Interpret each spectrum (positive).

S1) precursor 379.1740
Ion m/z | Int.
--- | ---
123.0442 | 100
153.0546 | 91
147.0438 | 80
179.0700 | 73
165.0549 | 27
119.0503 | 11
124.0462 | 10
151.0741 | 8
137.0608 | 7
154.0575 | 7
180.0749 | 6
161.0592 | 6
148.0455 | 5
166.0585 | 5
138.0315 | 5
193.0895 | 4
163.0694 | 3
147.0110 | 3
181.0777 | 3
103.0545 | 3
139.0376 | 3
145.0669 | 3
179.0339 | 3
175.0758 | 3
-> Ion formula probably C20H27O7+. Estimated probability 0.78. Retention 236 s.
Annotated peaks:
- m/z 179.0700 C10H11O3+
- m/z 165.0549 C9H9O3+
- m/z 161.0592 C10H9O2+
- m/z 153.0546 C8H9O3+
- m/z 147.0438 C9H7O2+
- m/z 123.0442 C7H7O2+
- m/z 119.0503 C8H7O+

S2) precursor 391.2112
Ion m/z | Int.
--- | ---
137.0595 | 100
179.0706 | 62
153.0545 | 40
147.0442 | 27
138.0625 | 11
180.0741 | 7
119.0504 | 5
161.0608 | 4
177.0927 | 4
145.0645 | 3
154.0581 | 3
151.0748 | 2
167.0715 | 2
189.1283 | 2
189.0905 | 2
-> C22H31O6+; most likely C22H30O6 as [M+H]+. No structure assigned. Estimated probability 0.82. Retention 260 s.
Annotated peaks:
- m/z 179.0706 C10H11O3+
- m/z 161.0608 C10H9O2+
- m/z 153.0545 C8H9O3+
- m/z 147.0442 C9H7O2+

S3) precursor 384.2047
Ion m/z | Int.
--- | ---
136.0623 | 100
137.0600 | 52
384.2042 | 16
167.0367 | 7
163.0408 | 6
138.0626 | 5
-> Fragments with one fitting formula: 136.0623 C5H6N5+. No confident formula. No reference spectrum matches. Retention 258 s.

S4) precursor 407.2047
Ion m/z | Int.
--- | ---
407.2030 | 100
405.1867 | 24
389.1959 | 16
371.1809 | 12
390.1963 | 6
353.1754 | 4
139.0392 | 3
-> Ion formula probably C20H32NaO7+. Retention 212 s.

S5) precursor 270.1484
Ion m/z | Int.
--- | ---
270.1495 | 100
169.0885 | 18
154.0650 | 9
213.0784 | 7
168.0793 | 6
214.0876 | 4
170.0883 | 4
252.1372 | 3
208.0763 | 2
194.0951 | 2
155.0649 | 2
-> Precursor loses H2O to 252.1372. Tentative formulas, best first: C17H20NO2+ 0.92. The first would be C17H19NO2 as [M+H]+. If C17H20NO2+: main product ions: 214.0876 C13H12NO2+, 208.0763 C14H10NO+, 154.0650 C11H8N+. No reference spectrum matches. Retention 220 s.

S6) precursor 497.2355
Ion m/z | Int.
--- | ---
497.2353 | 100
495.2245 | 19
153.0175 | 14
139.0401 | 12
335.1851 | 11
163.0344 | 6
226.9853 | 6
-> The ion is C23H38NaO10+. This ion alone may not settle the call. Retention 215 s.

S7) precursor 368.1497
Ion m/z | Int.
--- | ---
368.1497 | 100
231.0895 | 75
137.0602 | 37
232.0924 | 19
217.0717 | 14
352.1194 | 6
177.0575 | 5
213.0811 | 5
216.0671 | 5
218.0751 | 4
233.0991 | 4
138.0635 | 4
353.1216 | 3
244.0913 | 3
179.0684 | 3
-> Ion formula probably C21H22NO5+. This ion alone may not settle the call. Estimated probability 0.75. Retention 230 s.
Annotated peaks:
- m/z 368.1497 precursor
- m/z 352.1194 C20H18NO5+ (CH4 lost)
- m/z 231.0895 C13H13NO3+•

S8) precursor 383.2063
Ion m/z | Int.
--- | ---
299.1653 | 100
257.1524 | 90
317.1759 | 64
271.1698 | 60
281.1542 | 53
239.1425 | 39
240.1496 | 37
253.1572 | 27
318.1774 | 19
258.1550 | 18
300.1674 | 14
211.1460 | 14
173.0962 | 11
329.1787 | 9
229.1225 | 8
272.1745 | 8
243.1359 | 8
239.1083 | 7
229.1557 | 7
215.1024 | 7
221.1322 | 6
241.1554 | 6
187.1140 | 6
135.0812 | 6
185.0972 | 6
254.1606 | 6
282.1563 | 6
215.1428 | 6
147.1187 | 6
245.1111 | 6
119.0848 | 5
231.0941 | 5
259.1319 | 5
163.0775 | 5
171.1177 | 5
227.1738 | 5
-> C20H31O7+; most likely C20H30O7 as [M+H]+. No structure assigned. Estimated probability 0.77. Retention 212 s.
Annotated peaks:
- m/z 317.1759 C19H25O4+ (CH6O3 lost)
- m/z 299.1653 C19H23O3+ (CH8O4 lost)
- m/z 281.1542 C19H21O2+
- m/z 271.1698 C18H23O2+
- m/z 221.1322 C17H17+
- m/z 215.1428 C15H19O+
- m/z 185.0972 C13H13O+
- m/z 173.0962 C12H13O+
- m/z 171.1177 C13H15+
- m/z 135.0812 C9H11O+
- m/z 119.0848 C9H11+

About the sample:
Source given for the study: food metagenome
Acquired on: maXis
Material: food and beverage
Extract: ethanol
Method: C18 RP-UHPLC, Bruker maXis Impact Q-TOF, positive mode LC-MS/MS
Study: Global Foodomics dataset 3500
Tags: food
Accession: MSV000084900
